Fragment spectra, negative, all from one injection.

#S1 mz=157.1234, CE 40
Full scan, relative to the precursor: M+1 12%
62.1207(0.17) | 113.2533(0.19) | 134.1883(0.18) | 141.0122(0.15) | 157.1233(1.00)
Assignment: Tentative composition C9H17O2-. This scan alone may not settle the call. It comes off at 0.0 min.

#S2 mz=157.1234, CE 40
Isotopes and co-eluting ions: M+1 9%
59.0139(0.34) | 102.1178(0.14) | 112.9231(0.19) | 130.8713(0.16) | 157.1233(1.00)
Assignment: C9H17O2-; most likely C9H18O2 as [M-H]-. No structure assigned. It comes off at 0.2 min.

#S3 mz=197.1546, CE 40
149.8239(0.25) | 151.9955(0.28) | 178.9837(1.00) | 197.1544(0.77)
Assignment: Ion formula C12H21O2-; adduct and structure open. Some main peaks are unassigned, so the spectrum may be mixed. The spectrum may be mixed. It comes off at 0.3 min.

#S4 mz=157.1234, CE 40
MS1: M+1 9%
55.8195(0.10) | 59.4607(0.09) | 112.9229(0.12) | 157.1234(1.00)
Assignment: Ion formula C9H17O2-; adduct and structure open. This scan alone may not settle the call. It comes off at 0.5 min.

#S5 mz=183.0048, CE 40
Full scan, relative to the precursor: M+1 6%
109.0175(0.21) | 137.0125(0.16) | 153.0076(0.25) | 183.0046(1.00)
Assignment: Ion formula C6H3N2O5-; adduct and structure open. It comes off at 0.6 min.

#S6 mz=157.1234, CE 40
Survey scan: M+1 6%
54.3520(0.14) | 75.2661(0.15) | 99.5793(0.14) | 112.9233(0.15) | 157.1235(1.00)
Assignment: Ion formula C9H17O2-; adduct and structure open. This scan alone may not settle the call. It comes off at 0.7 min.

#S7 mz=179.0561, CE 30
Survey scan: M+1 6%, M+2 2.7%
69.0812(0.27) | 87.0089(0.87) (C3H3O3- (C3H8O3 lost)) | 87.3499(0.29) | 148.3444(0.28) | 179.0564(1.00) (precursor)
Assignment: C6H11O6-; most likely C6H12O6 as [M-H]-. No structure assigned. This scan alone may not settle the call. Confidence 0.79. It comes off at 0.7 min.
Candidates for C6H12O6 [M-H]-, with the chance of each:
3-deoxy-arabino-hexonic acid, O=C(O)C(O)CC(O)C(O)CO 0.29
myo-Inositol, OC1C(O)C(O)C(O)C(O)C1O 0.04
other 0.67

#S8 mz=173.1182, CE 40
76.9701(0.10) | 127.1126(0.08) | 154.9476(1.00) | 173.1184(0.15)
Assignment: Tentative composition C9H17O3-. Some main peaks are unassigned, so the spectrum may be mixed. The spectrum may be mixed. It comes off at 1.1 min.

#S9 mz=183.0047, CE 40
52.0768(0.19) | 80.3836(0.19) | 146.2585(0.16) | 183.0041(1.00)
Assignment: Ion formula C6H3N2O5-; adduct and structure open. This scan alone may not settle the call. The spectrum may be mixed. It comes off at 1.2 min.

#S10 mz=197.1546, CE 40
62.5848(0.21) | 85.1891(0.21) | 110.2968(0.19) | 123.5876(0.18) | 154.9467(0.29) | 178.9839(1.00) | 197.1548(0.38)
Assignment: Tentative composition C12H21O2-. Some main peaks are unassigned, so the spectrum may be mixed. The spectrum may be mixed. It comes off at 1.2 min.

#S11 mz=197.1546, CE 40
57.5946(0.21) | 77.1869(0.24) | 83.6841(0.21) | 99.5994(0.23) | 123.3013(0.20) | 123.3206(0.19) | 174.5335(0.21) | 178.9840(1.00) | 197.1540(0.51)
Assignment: Ion formula C12H21O2-; adduct and structure open. This scan alone may not settle the call. Some main peaks are unassigned, so the spectrum may be mixed. The spectrum may be mixed. It comes off at 1.4 min.

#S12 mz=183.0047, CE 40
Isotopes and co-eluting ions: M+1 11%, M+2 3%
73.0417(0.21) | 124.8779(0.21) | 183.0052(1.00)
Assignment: Ion formula C6H3N2O5-; adduct and structure open. This scan alone may not settle the call. It comes off at 1.4 min.

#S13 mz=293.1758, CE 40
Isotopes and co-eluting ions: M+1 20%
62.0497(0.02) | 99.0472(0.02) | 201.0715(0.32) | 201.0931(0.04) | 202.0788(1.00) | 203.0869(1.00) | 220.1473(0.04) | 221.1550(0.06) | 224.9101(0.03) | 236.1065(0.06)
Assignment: Tentative composition C17H25O4-. Some main peaks are unassigned, so the spectrum may be mixed. It comes off at 1.4 min.

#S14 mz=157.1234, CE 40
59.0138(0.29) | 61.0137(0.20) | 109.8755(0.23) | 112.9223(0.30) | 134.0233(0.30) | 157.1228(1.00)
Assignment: C9H17O2-; most likely C9H18O2 as [M-H]-. No structure assigned. The spectrum may be mixed. It comes off at 1.4 min.

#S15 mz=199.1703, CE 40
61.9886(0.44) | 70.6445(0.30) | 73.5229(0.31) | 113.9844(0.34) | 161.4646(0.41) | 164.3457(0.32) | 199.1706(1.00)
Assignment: Tentative composition C12H23O2-. This scan alone may not settle the call. Some main peaks are unassigned, so the spectrum may be mixed. The spectrum may be mixed. It comes off at 1.7 min.

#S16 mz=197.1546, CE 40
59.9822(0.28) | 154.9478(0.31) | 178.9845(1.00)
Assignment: Ion formula C12H21O2-; adduct and structure open. Some main peaks are unassigned, so the spectrum may be mixed. The spectrum may be mixed. It comes off at 1.8 min.

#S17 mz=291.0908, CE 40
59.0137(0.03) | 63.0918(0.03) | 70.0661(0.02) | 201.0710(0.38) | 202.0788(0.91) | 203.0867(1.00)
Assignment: Tentative formulas, best first: C14H16N2O3P- (95% of fragment height). The spectrum may be mixed. It comes off at 1.9 min.

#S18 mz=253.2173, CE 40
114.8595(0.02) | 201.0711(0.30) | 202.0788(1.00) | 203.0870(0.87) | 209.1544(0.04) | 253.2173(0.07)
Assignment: C16H29O2-; most likely C16H30O2 as [M-H]-. No structure assigned. Some main peaks are unassigned, so the spectrum may be mixed. The spectrum may be mixed. It comes off at 2.0 min.

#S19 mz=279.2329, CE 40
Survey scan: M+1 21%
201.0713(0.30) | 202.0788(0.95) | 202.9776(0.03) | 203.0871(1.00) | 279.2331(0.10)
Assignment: Tentative composition C18H31O2-. Some main peaks are unassigned, so the spectrum may be mixed. It comes off at 2.0 min.

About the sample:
Instrument: Thermo Orbitrap Exploris 120
Run type: pooled QC
Method: QC scan range m/z 150-400
Sample: chromatography: HILIC; Atlantis Premier BEH Z-HILIC Column (2.1 × 100 mm, 1.7 μm); material: Colon
Data set: Untargeted metabolomics of the colon tissues from TIGARf/f mice and TIGARf/fVil1-Cre mice
Repository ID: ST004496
